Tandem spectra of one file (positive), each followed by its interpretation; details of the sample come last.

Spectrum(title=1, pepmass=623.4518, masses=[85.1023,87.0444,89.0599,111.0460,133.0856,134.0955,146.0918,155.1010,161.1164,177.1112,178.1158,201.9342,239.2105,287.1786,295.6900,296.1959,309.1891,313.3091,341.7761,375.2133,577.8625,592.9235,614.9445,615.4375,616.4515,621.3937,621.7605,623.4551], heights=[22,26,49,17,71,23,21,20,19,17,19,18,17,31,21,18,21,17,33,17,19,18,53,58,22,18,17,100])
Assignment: By mass alone: 89.0599 C4H9O2+, 87.0444 C4H7O2+, 85.1023 C6H13+. Commonly read as 89.0599 (polyethylene glycol unit), though other structures fit. It comes off at 7.9 min.

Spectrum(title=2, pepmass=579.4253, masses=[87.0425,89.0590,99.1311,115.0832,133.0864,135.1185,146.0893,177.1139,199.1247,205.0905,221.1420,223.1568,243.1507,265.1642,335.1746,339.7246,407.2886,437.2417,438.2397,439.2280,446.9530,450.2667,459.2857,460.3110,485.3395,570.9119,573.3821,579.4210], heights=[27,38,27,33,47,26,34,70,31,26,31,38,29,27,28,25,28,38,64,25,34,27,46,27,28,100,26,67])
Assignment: By mass alone: 89.0590 C4H9O2+, 87.0425 C4H7O2+. Commonly read as 89.0590 (polyethylene glycol unit), though other structures fit. It comes off at 7.9 min.

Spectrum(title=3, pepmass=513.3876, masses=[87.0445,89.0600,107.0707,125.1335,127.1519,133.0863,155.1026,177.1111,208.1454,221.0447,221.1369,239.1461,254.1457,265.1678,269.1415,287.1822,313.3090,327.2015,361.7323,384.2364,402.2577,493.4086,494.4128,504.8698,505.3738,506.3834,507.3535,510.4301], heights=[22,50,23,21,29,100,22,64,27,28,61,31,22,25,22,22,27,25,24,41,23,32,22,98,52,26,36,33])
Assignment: By mass alone: 125.1335 C9H17+, 89.0600 C4H9O2+, 87.0445 C4H7O2+. Commonly read as 89.0600 (polyethylene glycol unit), though other structures fit. It comes off at 8.0 min.

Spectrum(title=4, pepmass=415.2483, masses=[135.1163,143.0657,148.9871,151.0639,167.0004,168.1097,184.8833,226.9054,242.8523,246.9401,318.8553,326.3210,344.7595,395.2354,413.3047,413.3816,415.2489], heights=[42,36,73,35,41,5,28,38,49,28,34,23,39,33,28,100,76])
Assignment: Tentative composition C23H36NaO5+. Another ion of the same compound would help confirm this. Some main peaks are unassigned, so the spectrum may be mixed. It comes off at 8.0 min.

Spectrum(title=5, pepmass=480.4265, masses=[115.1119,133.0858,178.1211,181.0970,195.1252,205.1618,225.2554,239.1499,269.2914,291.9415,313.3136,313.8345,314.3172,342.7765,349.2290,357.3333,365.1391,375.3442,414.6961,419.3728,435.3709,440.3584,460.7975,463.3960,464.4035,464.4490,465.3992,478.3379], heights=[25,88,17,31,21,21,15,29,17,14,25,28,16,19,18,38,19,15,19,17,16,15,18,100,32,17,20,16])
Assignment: Tentative composition C26H58NO6+. It comes off at 8.2 min.

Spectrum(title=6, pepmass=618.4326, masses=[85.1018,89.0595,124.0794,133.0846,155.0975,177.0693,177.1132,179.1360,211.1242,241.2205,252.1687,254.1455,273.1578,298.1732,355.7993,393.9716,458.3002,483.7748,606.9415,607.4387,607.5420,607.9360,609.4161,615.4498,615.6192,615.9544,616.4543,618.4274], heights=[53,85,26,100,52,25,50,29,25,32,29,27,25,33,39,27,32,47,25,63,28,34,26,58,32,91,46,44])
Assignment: By mass alone: 89.0595 C4H9O2+, 85.1018 C6H13+. Commonly read as 89.0595 (polyethylene glycol unit), though other structures fit. It comes off at 8.5 min.

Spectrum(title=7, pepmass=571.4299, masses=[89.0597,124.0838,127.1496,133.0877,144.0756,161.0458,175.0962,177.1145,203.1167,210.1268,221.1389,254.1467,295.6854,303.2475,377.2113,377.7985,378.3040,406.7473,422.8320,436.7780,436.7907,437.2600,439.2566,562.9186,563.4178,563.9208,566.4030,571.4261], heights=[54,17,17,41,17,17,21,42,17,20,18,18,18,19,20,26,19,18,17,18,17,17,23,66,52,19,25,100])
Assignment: By mass alone: 144.0756 C5H10N3O2+, 89.0597 C4H9O2+. Commonly read as 89.0597 (polyethylene glycol unit), though other structures fit. It comes off at 8.6 min.

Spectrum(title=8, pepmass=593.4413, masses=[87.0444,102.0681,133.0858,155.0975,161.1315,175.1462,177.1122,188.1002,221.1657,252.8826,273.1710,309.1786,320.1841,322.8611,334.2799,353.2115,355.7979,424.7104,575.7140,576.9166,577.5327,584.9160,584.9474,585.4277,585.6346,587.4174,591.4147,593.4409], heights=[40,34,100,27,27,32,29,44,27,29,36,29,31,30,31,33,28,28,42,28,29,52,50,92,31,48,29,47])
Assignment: By mass alone: 87.0444 C4H7O2+. It comes off at 8.6 min.

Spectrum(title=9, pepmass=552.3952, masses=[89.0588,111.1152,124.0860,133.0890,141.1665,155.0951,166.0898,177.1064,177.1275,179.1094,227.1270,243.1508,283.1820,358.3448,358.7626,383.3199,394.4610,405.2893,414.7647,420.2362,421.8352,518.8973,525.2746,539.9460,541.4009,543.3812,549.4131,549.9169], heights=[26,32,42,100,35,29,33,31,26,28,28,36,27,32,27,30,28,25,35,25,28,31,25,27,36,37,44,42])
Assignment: By mass alone: 89.0588 C4H9O2+. Commonly read as 89.0588 (polyethylene glycol unit), though other structures fit. It comes off at 8.6 min.

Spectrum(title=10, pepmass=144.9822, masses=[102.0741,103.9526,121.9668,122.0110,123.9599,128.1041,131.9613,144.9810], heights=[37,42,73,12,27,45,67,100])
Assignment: Reads as iron adduct ion (FeC3H7NO2+). It comes off at 8.9 min.

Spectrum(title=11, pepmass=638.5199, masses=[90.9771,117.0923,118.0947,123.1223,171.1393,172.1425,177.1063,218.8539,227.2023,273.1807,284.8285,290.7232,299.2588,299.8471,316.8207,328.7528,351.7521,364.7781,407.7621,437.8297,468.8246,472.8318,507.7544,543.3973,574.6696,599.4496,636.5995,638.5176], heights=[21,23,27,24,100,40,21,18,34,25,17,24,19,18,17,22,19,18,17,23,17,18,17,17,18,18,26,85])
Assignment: By mass alone: 171.1393 C10H19O2+, 117.0923 C6H13O2+. It comes off at 8.9 min.

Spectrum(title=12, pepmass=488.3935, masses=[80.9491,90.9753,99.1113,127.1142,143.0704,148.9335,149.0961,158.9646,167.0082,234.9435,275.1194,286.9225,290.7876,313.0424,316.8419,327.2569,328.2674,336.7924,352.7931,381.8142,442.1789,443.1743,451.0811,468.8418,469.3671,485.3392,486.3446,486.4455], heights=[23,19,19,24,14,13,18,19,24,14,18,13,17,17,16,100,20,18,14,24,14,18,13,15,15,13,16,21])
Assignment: Tentative composition C27H54NO6+. A better scan would help confirm this. Some main peaks are unassigned, so the spectrum may be mixed. It comes off at 9.3 min.

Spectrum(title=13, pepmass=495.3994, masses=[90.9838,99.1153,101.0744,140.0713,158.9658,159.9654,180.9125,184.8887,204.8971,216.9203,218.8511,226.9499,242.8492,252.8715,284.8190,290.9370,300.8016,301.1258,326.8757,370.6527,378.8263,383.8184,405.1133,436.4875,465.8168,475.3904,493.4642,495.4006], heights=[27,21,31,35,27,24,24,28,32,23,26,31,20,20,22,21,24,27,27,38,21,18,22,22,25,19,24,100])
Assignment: Losses from the precursor: HF to 475.3904. By mass alone: 99.1153 C7H15+. It comes off at 9.7 min.

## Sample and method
Organism: Homo sapiens
Acquired on: maXis
Sample metadata: method: C18 positive ESI, maXis Q-TOF; clinical group: healthy; time: week 9; material: skin swab, Arm; treatment: personal products resumed
Data set: BP-Microbiome Skin samples 12 volunteers
Accession: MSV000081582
